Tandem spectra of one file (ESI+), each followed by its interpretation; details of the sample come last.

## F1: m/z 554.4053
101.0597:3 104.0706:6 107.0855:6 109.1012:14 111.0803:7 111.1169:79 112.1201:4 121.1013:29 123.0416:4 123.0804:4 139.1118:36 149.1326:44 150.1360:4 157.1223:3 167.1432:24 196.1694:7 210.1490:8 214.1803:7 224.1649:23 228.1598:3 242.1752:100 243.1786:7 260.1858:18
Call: Tentative composition C31H56NO7+. (p = 0.66). Elutes at 517 s.
Peak assignments: 104.0706 = C4H10NO2+; 107.0855 = C8H11+; 109.1012 = C8H13+; 111.0803 = C7H11O+; 111.1169 = C8H15+; 121.1013 = C9H13+; 139.1118 = C9H15O+; 149.1326 = C11H17+; 167.1432 = C11H19O+; 196.1694 = C12H22NO+; 210.1490 = C12H20NO2+; 214.1803 = C12H24NO2+; 224.1649 = C13H22NO2+; 242.1752 = C13H24NO3+; 260.1858 = C13H26NO4+

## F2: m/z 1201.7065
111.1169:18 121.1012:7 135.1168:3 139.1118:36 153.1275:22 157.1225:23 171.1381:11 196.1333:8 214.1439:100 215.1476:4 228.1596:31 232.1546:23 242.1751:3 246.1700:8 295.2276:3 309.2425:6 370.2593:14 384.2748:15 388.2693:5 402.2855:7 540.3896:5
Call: Tentative composition C54H97N12O18+. (p = 0.56). Elutes at 458 s.
Peak assignments: 111.1169 = C8H15+; 121.1012 = C9H13+; 139.1118 = C9H15O+; 153.1275 = C10H17O+; 157.1225 = C9H17O2+; 171.1381 = C10H19O2+; 196.1333 = C11H18NO2+; 214.1439 = C11H20NO3+; 228.1596 = C12H22NO3+; 232.1546 = C11H22NO4+; 246.1700 = C12H24NO4+; 309.2425 = C19H33O3+; 388.2693 = C20H38NO6+

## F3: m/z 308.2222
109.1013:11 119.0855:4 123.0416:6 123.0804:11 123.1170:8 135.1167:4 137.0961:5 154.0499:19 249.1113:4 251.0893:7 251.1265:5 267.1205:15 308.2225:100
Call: Tentative composition C18H30NO3+. (p = 0.79). Elutes at 476 s.
Peak assignments: 109.1013 = C8H13+; 119.0855 = C9H11+; 123.0804 = C8H11O+; 123.1170 = C9H15+; 135.1167 = C10H15+; 137.0961 = C9H13O+; 154.0499 = C7H8NO3+; 308.2225 = C18H30NO3+ (precursor)

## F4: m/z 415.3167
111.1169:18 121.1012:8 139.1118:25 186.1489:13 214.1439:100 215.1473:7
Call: Tentative composition C22H43N2O5+. (p = 0.80). Elutes at 453 s.
Peak assignments: 111.1169 = C8H15+; 121.1012 = C9H13+; 139.1118 = C9H15O+; 186.1489 = C10H20NO2+; 214.1439 = C11H20NO3+

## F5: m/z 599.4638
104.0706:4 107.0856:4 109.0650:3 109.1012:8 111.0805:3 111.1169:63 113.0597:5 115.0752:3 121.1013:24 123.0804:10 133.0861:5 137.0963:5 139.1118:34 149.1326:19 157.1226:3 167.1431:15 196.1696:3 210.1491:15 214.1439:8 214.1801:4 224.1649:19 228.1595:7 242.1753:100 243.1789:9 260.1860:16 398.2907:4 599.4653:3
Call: Tentative formulas, best first: C33H63N2O7+ (96% of fragment height). Under C33H63N2O7+: fragments: 260.1860 C13H26NO4+, 242.1753 C13H24NO3+, 228.1595 C12H22NO3+, 224.1649 C13H22NO2+, 214.1801 C12H24NO2+, 214.1439 C11H20NO3+, 210.1491 C12H20NO2+, 167.1431 C11H19O+, 149.1326 C11H17+, 139.1118 C9H15O+, 137.0963 C9H13O+, 123.0804 C8H11O+, 121.1013 C9H13+, 113.0597 C6H9O2+, 111.1169 C8H15+, 109.1012 C8H13+, 107.0856 C8H11+, 104.0706 C4H10NO2+. Elutes at 517 s.

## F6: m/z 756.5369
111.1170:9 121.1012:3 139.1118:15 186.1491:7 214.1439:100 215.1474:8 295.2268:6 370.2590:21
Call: By mass alone: 139.1118 C9H15O+, 111.1170 C8H15+. Elutes at 454 s.

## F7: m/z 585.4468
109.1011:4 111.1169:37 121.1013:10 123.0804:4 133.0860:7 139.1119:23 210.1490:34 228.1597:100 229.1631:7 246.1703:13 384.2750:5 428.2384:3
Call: By mass alone: 139.1119 C9H15O+, 133.0860 C6H13O3+, 121.1013 C9H13+, 111.1169 C8H15+. Elutes at 504 s.

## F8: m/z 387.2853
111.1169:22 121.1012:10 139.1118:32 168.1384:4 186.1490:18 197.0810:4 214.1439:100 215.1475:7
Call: Tentative composition C20H39N2O5+. (p = 0.77). Elutes at 453 s.
Peak assignments: 111.1169 = C8H15+; 121.1012 = C9H13+; 139.1118 = C9H15O+; 186.1490 = C10H20NO2+; 197.0810 = C10H13O4+; 214.1439 = C11H20NO3+
Chance of each structure for C20H38N2O5 [M+H]+: CCC(C)C(OC(=O)C(N)C(C)C)C(=O)NC(C(=O)OC(C)(C)C)C(C)C 17%; not listed 83%

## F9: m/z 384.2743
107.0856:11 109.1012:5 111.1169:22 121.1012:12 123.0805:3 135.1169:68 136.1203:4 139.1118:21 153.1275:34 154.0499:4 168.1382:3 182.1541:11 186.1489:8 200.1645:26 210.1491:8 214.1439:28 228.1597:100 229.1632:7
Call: Tentative composition C21H38NO5+. (p = 0.84). Elutes at 465 s.
Peak assignments: 107.0856 = C8H11+; 109.1012 = C8H13+; 111.1169 = C8H15+; 121.1012 = C9H13+; 135.1169 = C10H15+; 139.1118 = C9H15O+; 153.1275 = C10H17O+; 182.1541 = C11H20NO+; 186.1489 = C10H20NO2+; 200.1645 = C11H22NO2+; 210.1491 = C12H20NO2+; 214.1439 = C11H20NO3+; 228.1597 = C12H22NO3+

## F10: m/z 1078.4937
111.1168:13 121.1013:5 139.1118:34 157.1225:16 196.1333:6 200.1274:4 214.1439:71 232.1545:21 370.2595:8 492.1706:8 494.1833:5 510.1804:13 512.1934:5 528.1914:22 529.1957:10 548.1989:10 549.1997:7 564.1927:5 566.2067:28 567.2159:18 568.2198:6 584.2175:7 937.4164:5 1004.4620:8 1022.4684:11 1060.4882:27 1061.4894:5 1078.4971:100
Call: By mass alone: 157.1225 C9H17O2+, 139.1118 C9H15O+, 121.1013 C9H13+, 111.1168 C8H15+. Elutes at 480 s.

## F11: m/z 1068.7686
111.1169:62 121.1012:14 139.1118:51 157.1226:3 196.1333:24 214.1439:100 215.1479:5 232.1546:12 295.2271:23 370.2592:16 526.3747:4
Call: By mass alone: 139.1118 C9H15O+, 121.1012 C9H13+, 111.1169 C8H15+. Elutes at 506 s.

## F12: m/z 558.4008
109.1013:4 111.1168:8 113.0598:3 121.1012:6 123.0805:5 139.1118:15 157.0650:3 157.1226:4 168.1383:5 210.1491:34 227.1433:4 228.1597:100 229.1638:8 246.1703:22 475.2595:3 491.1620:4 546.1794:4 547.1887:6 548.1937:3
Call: Tentative formulas, best first: C30H56NO8+ (75% of fragment height). Under C30H56NO8+: main product ions: 246.1703 C12H24NO4+, 228.1597 C12H22NO3+, 227.1433 C16H19O+, 210.1491 C12H20NO2+, 168.1383 C10H18NO+, 157.1226 C9H17O2+, 139.1118 C9H15O+, 123.0805 C8H11O+, 121.1012 C9H13+, 111.1168 C8H15+, 109.1013 C8H13+. Elutes at 482 s.

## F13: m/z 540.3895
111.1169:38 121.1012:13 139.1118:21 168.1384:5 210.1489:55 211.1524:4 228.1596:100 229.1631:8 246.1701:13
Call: Tentative composition C30H54NO7+. (p = 0.56). Elutes at 504 s.
Peak assignments: 111.1169 = C8H15+; 121.1012 = C9H13+; 139.1118 = C9H15O+; 168.1384 = C10H18NO+; 210.1489 = C12H20NO2+; 228.1596 = C12H22NO3+; 246.1701 = C12H24NO4+

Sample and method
Source: Mitsuaria sp. BK045
Instrument: Q Exactive
Run details: method: C18 reverse phase, positive mode, Q Exactive; medium: R2A; material: culture supernatant; extract: methanol-water (1:1); strain: Mitsuaria sp. BK045
Data set: Populus trees 153 microbial isolates
